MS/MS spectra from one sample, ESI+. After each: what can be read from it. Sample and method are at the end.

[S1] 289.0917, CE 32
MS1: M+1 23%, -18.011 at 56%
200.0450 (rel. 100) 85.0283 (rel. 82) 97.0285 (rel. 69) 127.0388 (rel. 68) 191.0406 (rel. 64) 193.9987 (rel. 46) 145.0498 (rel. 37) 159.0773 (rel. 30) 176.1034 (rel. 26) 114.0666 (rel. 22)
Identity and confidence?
The ion is C12H17O8+. A better scan would help confirm this. It comes off at 40 s.

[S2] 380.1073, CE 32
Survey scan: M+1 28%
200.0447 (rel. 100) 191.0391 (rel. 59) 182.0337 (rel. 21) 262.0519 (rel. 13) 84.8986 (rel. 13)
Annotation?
Best ion formula, uncertain: C14H19N3NaO8+. This ion alone may not settle the call. (p = 0.65). It comes off at 40 s.
Assigned peaks: 182.0337 C10H7NaO2+•

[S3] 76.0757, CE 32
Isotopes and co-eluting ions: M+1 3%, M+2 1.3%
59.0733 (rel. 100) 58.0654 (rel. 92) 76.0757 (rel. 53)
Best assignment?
[M+H]+ of C3H9NO; a weak lead is Trimethylamine N-oxide, C[N+](C)(C)[O-] or something close to it. (p = 0.52). It comes off at 41 s.
Structure candidates for C3H9NO [M+H]+, most likely first: Trimethylamine N-oxide, C[N+](C)(C)[O-], p=48% | N-methylethanamine oxide, CC[NH+](C)[O-], p=4% | other, p=48%
Assigned peaks: 76.0757 C3H10NO+ (precursor) | 58.0654 C3H8N+ (loss of H2O)

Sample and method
Source: Homo sapiens
Instrument: Thermo Q Exactive HF-X Orbitrap
Preparation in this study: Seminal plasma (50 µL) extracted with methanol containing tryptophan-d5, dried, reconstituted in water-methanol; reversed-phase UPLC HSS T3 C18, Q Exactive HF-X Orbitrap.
Sample: run type: standard; material: NIST SRM 1950 blood plasma; chromatography: Reversed phase; Acquity UPLC HSS T3 C18 (100 x 2.1mm, 1.8um)
Title: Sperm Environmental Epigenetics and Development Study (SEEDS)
